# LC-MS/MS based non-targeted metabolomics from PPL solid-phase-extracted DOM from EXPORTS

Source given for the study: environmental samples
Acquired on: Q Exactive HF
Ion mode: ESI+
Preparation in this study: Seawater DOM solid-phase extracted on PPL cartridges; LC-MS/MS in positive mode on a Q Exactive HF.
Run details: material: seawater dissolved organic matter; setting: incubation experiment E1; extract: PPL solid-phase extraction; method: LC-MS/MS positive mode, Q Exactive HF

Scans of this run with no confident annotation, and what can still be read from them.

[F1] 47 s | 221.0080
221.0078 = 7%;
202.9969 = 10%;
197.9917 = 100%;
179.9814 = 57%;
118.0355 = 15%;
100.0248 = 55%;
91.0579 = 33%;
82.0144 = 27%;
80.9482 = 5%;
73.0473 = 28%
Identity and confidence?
Losses from the precursor: H2O to 202.9969.

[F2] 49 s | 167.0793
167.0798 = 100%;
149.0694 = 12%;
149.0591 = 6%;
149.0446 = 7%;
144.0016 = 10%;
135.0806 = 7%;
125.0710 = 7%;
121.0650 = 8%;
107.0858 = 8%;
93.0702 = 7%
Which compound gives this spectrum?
Losses from the precursor: H2O to 149.0694. Low-mass fragments fit 125.0710 C6H9N2O+.

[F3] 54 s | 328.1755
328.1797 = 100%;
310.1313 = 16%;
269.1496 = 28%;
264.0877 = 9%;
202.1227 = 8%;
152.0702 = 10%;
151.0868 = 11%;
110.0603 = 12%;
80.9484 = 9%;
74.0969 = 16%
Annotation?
Low-mass fragments fit 151.0868 C8H11N2O+, 110.0603 C6H8NO+, 74.0969 C4H12N+.

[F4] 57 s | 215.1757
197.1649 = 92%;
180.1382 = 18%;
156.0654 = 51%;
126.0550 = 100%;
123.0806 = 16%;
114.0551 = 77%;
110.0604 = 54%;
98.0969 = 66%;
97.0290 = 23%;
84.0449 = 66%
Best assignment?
Losses from the precursor: H2O to 197.1649, H2O + NH3 to 180.1382. Best ion formula, uncertain: C11H23N2O2+. Confidence 0.56.

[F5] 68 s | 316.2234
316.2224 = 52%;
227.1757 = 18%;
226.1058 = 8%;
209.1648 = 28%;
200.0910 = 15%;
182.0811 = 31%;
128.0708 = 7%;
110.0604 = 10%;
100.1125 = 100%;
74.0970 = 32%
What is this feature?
Fragments: 209.1648 C12H21N2O+, 100.1125 C6H14N+, 74.0970 C4H12N+. Best ion formula, uncertain: C15H30N3O4+. Confidence 0.73.

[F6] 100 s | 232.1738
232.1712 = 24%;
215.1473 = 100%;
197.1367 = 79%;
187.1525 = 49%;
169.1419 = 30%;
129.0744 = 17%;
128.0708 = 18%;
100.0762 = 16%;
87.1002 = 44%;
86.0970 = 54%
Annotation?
Losses from the precursor: NH3 to 215.1473, H2O + NH3 to 197.1367, CH3NO to 187.1525. Ion formula C11H23N2O3+; adduct and structure open. What was isolated is the M+1 isotope of that ion.

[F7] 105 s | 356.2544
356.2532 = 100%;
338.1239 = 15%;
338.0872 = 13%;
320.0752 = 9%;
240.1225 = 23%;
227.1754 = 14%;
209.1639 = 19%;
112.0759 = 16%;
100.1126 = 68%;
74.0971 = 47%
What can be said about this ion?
Low-mass fragments fit 112.0759 C6H10NO+, 100.1126 C6H14N+, 74.0971 C4H12N+.

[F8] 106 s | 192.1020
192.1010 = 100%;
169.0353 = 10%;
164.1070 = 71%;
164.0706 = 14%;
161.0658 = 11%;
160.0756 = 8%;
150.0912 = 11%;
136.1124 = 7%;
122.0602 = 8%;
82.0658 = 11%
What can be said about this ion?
Losses from the precursor: CO to 164.1070, C2H4 to 164.0706, CH4O to 160.0756, C2H2O to 150.0912. Low-mass fragments fit 136.1124 C9H14N+, 122.0602 C7H8NO+, 82.0658 C5H8N+.

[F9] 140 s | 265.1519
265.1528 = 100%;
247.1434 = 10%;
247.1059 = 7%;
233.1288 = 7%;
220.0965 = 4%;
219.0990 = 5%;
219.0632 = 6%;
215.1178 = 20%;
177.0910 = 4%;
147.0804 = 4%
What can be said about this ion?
Not annotated.

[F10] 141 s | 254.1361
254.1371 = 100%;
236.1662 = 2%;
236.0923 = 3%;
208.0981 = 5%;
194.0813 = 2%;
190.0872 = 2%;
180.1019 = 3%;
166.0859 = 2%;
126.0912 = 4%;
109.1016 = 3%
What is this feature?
C11H21NNaO4+; most likely C11H21NO4 as [M+Na]+. No structure assigned. This ion alone may not settle the call. Confidence 0.91.

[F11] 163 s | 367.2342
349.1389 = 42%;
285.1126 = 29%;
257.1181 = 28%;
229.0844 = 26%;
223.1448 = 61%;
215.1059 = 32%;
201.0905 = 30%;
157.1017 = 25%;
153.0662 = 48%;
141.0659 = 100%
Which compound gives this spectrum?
Best ion formula, uncertain: C18H31N4O4+. Confidence 0.54.

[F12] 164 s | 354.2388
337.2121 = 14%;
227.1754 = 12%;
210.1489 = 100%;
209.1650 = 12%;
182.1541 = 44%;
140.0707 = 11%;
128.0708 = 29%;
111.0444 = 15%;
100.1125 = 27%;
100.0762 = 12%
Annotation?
Losses from the precursor: NH3 to 337.2121. C18H32N3O4+; most likely C18H31N3O4 as [M+H]+. No structure assigned. Confidence 0.87.
Chance of each structure for C18H31N3O4 [M+H]+: O=C1CCCCC(=O)NC(=O)CCCCC(=O)NCCCCCCN1 (in silico): 0.11; not listed: 0.89

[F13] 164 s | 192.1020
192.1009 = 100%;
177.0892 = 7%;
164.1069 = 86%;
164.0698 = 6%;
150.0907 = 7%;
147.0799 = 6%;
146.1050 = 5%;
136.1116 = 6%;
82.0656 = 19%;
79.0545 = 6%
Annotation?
Losses from the precursor: CO to 164.1069. Low-mass fragments fit 82.0656 C5H8N+, 79.0545 C6H7+.

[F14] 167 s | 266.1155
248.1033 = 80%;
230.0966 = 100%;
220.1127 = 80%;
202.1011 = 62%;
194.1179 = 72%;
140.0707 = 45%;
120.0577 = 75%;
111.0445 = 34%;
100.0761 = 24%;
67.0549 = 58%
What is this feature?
Losses from the precursor: CH2O2 + H2O to 202.1011, C6H10O4 to 120.0577. Low-mass fragments fit 140.0707 C7H10NO2+, 111.0445 C6H7O2+, 100.0761 C5H10NO+, 67.0549 C5H7+.

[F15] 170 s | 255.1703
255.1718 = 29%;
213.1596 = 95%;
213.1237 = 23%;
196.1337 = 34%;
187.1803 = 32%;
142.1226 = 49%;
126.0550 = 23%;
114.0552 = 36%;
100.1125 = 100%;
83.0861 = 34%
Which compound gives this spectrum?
Losses from the precursor: C2H2O to 213.1596, C3H6 to 213.1237. Ion formula C13H23N2O3+; adduct and structure open. This scan alone may not settle the call. Confidence 0.90.
